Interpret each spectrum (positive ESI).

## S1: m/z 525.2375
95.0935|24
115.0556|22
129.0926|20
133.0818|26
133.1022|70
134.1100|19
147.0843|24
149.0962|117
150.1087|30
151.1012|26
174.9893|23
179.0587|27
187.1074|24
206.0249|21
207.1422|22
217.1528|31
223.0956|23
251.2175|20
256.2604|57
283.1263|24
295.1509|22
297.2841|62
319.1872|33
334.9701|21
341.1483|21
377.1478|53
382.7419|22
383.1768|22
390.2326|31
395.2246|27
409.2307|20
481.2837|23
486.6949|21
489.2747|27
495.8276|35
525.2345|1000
Fragments: 377.1478 C22H21N2O4+, 283.1263 C20H15N2+, 149.0962 C10H13O+, 133.1022 C10H13+. Best ion formula, uncertain: C32H33N2O5+. Observed at 461 s.

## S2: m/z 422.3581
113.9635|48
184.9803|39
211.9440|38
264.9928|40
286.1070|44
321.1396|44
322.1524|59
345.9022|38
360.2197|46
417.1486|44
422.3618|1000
The ion is C24H49NNaO3+. This ion alone may not settle the call. Observed at 376 s.

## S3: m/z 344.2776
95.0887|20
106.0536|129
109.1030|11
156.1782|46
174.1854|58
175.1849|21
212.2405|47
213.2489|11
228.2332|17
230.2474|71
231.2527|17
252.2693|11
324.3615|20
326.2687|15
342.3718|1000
Fragment formulas: 230.2474 C14H32NO+, 174.1854 C10H24NO+. Best ion formula, uncertain: C19H38NO4+. Much of the strong signal is not assigned to this ion. Observed at 396 s.

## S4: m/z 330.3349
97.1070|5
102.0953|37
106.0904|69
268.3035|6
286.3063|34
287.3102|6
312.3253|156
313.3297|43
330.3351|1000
Neutral losses: H2O to 312.3253. The ion is C20H44NO2+. Observed at 366 s.

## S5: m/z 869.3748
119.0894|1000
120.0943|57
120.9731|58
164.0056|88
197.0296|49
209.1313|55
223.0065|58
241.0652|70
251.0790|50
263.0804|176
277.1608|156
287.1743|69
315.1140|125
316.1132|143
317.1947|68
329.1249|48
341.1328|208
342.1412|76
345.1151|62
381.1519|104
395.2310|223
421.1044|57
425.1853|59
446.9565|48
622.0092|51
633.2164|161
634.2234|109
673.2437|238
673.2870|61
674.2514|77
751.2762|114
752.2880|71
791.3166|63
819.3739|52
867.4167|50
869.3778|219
C53H59O7P2+; most likely C53H58O7P2 as [M+H]+. No structure assigned. A better scan would help confirm this. Estimated probability 0.74. Observed at 538 s.
Candidates for C53H58O7P2 [M+H]+, with the chance of each: CC(C)(c1ccccc1)c1ccc(OP2OCC3(CO2)COP(=O)(Oc2ccc(C(C)(C)c4ccccc4)cc2C(C)(C)c2ccccc2)OC3)c(C(C)(C)c2ccccc2)c1 (in silico), p=11% | other, p=89%

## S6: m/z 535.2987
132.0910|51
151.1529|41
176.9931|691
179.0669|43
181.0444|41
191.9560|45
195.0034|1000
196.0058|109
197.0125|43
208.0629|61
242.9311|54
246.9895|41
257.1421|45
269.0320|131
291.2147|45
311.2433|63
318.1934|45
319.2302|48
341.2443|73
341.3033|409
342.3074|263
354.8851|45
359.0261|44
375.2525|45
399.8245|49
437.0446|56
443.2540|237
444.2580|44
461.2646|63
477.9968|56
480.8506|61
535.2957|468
Tentatively the lipid LPG 18:0 (C24H49O9P, [M+Na]+). This ion alone may not settle the call. Estimated probability 0.65. Observed at 406 s.

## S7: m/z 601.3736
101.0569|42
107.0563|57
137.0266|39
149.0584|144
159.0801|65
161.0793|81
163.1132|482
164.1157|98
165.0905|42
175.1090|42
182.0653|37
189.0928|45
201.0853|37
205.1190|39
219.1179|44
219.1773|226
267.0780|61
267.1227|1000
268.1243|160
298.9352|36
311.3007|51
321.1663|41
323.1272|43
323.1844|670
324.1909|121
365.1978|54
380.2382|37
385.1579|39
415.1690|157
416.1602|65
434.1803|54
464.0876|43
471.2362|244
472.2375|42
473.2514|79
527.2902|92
Main product ions: 471.2362 C27H35O7+, 323.1844 C18H27O5+, 267.1227 C14H19O5+, 163.1132 C11H15O+. C35H53O8+; most likely C35H52O8 as [M+H]+. No structure assigned. Class: Benzene and substituted derivatives. Estimated probability 0.76. Observed at 447 s.
Candidates for C35H52O8 [M+H]+, with the chance of each: CC(C)(C)c1cc(CCC(=O)OCC(CO)(CO)COC(=O)CCc2cc(C(C)(C)C)c(O)c(C(C)(C)C)c2)ccc1O (in silico), p=12% | other, p=88%

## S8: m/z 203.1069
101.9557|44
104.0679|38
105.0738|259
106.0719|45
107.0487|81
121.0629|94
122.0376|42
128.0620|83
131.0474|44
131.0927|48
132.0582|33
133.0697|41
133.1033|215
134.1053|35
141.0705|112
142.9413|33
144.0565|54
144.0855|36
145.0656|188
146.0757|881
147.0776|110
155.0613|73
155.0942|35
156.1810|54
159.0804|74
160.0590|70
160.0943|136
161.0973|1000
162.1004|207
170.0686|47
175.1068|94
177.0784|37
Neutral losses: C2H2O to 161.0973. The ion is C13H15O2+. A better scan would help confirm this. Much of the strong signal is not assigned to this ion. Observed at 374 s.

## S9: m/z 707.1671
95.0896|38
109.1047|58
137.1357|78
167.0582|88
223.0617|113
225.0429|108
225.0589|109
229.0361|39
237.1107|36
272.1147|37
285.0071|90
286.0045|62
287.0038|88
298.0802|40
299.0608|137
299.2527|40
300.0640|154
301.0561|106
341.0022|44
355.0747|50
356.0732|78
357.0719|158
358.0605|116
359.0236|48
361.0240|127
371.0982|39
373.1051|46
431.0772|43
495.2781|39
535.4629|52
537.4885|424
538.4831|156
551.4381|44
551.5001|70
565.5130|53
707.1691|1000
Reads as siloxane background ion. A better scan would help confirm this. Estimated probability 0.93. Observed at 519 s.

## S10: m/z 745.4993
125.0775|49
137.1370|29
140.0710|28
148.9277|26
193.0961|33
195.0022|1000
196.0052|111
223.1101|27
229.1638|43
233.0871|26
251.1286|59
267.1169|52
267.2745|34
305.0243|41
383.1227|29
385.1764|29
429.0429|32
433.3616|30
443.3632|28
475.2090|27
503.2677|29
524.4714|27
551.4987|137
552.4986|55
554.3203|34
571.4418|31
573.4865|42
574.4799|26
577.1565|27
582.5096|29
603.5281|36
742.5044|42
Main product ions: 251.1286 C14H19O4+, 195.0022 C3H9NaO6P+. C38H75NaO10P+; most likely C38H75O10P as [M+Na]+. No structure assigned. Class: Glycerophospholipids. Estimated probability 0.81. Observed at 554 s.

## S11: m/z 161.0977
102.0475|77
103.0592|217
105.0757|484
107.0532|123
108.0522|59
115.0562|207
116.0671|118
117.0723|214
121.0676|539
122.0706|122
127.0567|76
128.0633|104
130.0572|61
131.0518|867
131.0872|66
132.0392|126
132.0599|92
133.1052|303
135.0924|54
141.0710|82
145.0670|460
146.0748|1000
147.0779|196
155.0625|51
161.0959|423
Neutral losses: C2H6O to 115.0562. Observed at 373 s.

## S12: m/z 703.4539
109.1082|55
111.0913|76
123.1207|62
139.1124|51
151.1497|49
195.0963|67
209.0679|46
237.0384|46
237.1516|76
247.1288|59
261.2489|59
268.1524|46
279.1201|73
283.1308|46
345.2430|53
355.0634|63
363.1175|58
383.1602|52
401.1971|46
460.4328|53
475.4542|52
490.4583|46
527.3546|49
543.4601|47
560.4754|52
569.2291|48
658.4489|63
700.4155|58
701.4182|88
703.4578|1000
Best ion formula, uncertain: C35H69NaO10P+. A better scan would help confirm this. Observed at 561 s.

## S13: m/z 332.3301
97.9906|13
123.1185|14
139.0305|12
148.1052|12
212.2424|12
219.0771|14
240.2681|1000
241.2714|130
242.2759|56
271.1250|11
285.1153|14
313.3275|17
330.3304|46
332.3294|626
Tentatively Benzyl-dimethyl-tetradecylammonium, CCCCCCCCCCCCCC[N+](C)(C)Cc1ccccc1 or a related isomer (C23H42N, [M]+). Class: Benzene and substituted derivatives. A better scan would help confirm this. Estimated probability 0.61. Observed at 391 s.
Candidates for C23H42N [M]+, with the chance of each: Benzyl-dimethyl-tetradecylammonium, CCCCCCCCCCCCCC[N+](C)(C)Cc1ccccc1, p=61% | benzyl-dodecyl-diethylazanium, CCCCCCCCCCCC[N+](CC)(CC)Cc1ccccc1, p=3% | other, p=36%

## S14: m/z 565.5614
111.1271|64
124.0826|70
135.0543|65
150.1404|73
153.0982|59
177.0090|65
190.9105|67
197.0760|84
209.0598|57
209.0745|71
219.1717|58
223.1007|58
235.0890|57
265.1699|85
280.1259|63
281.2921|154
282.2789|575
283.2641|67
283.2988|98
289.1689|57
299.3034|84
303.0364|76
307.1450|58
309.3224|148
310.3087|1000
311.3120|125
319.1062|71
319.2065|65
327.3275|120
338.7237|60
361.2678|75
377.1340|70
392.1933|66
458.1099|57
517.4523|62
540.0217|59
Likely N-[2-(hexadecanoylamino)ethyl]octadecanamide, CCCCCCCCCCCCCCCCCC(=O)NCCNC(=O)CCCCCCCCCCCCCCC or a close isomer (C36H72N2O2, [M+H]+). Class: Fatty Acyls. A better scan would help confirm this. Estimated probability 0.71. Observed at 573 s.
Candidates for C36H72N2O2 [M+H]+, with the chance of each: N-[2-(hexadecanoylamino)ethyl]octadecanamide, CCCCCCCCCCCCCCCCCC(=O)NCCNC(=O)CCCCCCCCCCCCCCC, p=71% | other, p=29%

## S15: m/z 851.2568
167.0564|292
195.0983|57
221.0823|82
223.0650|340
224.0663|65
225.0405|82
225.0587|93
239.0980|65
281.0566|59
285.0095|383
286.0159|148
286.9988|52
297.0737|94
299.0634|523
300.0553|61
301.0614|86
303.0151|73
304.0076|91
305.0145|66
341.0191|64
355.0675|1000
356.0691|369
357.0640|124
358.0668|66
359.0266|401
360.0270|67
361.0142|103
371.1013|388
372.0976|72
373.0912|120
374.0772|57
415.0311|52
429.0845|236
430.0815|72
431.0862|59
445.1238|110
Reads as siloxane background ion. Estimated probability 0.95. Observed at 566 s.

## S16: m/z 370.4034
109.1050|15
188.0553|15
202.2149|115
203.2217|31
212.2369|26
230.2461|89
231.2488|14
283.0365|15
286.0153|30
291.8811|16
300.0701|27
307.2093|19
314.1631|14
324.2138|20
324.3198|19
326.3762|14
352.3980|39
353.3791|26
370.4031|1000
Neutral losses: NH3 to 353.3791. Fragments: 353.3791 C24H49O+, 352.3980 C24H50N+. The ion is C24H52NO+. Observed at 428 s.

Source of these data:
Organism: Bacillus subtilis
Acquired on: maXis
Study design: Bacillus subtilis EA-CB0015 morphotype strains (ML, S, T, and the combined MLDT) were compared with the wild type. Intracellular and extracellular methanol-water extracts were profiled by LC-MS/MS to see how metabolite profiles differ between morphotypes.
Sample metadata: genotype: morphotype ML; strain: EA-CB0015
Dataset: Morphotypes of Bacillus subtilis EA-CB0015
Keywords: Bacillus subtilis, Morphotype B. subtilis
